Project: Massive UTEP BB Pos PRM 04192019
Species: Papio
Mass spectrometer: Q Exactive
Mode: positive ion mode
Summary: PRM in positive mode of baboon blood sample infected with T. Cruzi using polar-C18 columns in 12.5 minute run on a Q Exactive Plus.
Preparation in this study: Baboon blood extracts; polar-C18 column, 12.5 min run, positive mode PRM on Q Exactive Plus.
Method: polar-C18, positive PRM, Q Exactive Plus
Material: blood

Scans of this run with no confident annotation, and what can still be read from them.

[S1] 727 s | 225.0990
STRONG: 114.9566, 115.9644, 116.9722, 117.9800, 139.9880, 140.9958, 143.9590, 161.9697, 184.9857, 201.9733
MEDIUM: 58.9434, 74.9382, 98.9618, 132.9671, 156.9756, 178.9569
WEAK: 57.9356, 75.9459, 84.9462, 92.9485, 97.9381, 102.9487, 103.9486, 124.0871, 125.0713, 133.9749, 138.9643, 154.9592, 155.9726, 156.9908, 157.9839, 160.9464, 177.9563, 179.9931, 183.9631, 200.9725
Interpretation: Reads as inorganic or metal-containing ion. Estimated probability 0.80.

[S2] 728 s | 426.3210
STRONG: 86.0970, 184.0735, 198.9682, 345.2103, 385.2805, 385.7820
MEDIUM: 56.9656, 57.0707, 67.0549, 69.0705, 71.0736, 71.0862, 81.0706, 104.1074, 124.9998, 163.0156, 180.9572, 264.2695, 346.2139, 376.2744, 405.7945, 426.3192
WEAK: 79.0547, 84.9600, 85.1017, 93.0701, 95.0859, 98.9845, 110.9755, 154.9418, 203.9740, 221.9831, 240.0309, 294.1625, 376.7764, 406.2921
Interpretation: Losses from the precursor: C6H10O5 to 264.2695. Small ions: 104.1074 C5H14NO+, 95.0859 C7H11+, 93.0701 C7H9+, 86.0970 C5H12N+, 85.1017 C6H13+, 81.0706 C6H9+, 79.0547 C6H7+, 71.0862 C5H11+, 69.0705 C5H9+, 67.0549 C5H7+, 57.0707 C4H9+. Often a marker: 104.1074 (choline); isomers are possible. No confident formula. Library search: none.

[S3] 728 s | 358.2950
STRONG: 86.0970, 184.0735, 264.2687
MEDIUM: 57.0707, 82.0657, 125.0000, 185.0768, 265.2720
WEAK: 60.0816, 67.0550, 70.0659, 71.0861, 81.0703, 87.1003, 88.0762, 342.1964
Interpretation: Small ions: 86.0970 C5H12N+, 82.0657 C5H8N+, 67.0550 C5H7+, 60.0816 C3H10N+, 57.0707 C4H9+. No confident formula. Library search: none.

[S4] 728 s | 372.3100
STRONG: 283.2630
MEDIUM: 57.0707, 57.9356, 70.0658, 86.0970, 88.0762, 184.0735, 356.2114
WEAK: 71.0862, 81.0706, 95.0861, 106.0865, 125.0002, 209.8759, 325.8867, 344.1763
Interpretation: Tentative composition C21H42NO4+. Estimated probability 0.72.
Fragment ions: 283.2630: C18H35O2+; 95.0861: C7H11+; 88.0762: C4H10NO+; 86.0970: C5H12N+; 81.0706: C6H9+; 71.0862: C5H11+; 70.0658: C4H8N+; 57.0707: C4H9+

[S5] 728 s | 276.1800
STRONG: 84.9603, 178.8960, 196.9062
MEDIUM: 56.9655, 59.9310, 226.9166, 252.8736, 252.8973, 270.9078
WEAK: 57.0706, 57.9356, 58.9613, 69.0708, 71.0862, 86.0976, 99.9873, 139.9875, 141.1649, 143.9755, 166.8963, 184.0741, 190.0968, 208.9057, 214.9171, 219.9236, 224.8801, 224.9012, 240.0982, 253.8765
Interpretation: Reads as inorganic or metal-containing ion. Estimated probability 0.80.

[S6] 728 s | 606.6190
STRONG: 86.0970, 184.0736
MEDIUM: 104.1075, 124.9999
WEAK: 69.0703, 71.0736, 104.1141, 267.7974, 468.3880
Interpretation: Small ions: 104.1075 C5H14NO+, 86.0970 C5H12N+, 69.0703 C5H9+. Often a marker: 104.1075 (choline); isomers are possible. No confident formula. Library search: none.

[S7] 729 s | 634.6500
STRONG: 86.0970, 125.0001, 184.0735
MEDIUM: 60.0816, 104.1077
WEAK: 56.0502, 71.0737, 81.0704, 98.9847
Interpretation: Reads as inorganic or metal-containing ion. This scan alone may not settle the call. Estimated probability 0.78.

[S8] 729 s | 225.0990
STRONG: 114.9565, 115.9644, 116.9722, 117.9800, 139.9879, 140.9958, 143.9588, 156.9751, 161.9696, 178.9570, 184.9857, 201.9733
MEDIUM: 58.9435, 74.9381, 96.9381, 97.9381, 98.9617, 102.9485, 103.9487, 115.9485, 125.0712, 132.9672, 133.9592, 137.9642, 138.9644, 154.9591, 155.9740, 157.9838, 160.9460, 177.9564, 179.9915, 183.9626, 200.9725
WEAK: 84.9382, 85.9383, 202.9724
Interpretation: Reads as inorganic or metal-containing ion. Estimated probability 0.80.

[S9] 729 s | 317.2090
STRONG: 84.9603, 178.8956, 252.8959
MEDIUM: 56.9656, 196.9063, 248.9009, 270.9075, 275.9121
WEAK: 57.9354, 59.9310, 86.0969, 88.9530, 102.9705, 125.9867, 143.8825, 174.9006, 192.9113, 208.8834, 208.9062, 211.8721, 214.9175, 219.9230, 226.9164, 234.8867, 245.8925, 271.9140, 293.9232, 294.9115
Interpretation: Tentative composition C20H29O3+. This spectrum alone may not be enough to confirm it. Much of the strong signal is not assigned to this ion.

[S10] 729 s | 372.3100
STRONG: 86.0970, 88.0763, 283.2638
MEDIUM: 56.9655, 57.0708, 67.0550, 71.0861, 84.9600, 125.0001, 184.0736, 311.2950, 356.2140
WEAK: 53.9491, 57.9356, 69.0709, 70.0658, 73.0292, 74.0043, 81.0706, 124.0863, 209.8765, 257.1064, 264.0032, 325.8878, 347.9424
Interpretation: Tentative composition C21H42NO4+. This scan alone may not settle the call. Estimated probability 0.70.
Fragment ions: 311.2950: C20H39O2+; 283.2638: C18H35O2+; 88.0763: C4H10NO+; 86.0970: C5H12N+; 81.0706: C6H9+; 73.0292: C3H5O2+; 71.0861: C5H11+; 70.0658: C4H8N+; 69.0709: C5H9+; 67.0550: C5H7+; 57.0708: C4H9+

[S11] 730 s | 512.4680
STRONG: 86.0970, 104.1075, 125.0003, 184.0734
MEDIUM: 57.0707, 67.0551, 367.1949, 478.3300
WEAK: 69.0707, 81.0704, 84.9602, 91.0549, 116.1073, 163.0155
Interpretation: Small ions: 104.1075 C5H14NO+, 91.0549 C7H7+, 86.0970 C5H12N+, 81.0704 C6H9+, 69.0707 C5H9+, 67.0551 C5H7+, 57.0707 C4H9+. Often a marker: 104.1075 (choline); isomers are possible. No confident formula. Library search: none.

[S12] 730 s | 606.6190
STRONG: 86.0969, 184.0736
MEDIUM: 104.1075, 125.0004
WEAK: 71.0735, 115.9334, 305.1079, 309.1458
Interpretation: Small ions: 104.1075 C5H14NO+, 86.0969 C5H12N+. Often a marker: 104.1075 (choline); isomers are possible. No confident formula. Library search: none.

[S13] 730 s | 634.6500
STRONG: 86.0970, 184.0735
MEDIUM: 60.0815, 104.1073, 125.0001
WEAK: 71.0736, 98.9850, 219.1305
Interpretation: Reads as inorganic or metal-containing ion. This scan alone may not settle the call. Estimated probability 0.78.

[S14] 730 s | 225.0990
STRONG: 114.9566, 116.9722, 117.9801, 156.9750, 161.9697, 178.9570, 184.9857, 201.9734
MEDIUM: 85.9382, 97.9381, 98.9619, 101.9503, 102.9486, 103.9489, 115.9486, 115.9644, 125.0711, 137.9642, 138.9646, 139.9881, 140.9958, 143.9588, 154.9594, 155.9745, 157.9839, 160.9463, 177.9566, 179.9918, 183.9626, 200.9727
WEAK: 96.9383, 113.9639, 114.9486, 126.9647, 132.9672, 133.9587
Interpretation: Reads as inorganic or metal-containing ion. Estimated probability 0.80.

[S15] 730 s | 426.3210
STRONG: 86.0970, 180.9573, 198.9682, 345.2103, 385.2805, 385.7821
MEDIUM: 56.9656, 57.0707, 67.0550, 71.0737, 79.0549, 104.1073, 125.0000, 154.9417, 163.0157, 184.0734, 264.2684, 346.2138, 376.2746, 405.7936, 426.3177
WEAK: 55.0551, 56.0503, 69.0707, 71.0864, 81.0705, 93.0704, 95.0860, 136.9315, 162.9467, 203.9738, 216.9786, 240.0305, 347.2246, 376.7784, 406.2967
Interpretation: Losses from the precursor: C6H10O5 to 264.2684. Small ions: 104.1073 C5H14NO+, 95.0860 C7H11+, 93.0704 C7H9+, 86.0970 C5H12N+, 81.0705 C6H9+, 79.0549 C6H7+, 71.0864 C5H11+, 69.0707 C5H9+, 67.0550 C5H7+, 57.0707 C4H9+, 56.0503 C3H6N+, 55.0551 C4H7+. Often a marker: 104.1073 (choline); isomers are possible. No confident formula. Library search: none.

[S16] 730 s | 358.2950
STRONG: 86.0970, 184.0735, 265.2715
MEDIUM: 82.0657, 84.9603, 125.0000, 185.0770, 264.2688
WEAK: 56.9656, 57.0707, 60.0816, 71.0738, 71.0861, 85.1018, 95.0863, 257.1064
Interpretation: Small ions: 95.0863 C7H11+, 86.0970 C5H12N+, 82.0657 C5H8N+, 57.0707 C4H9+. No confident formula. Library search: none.
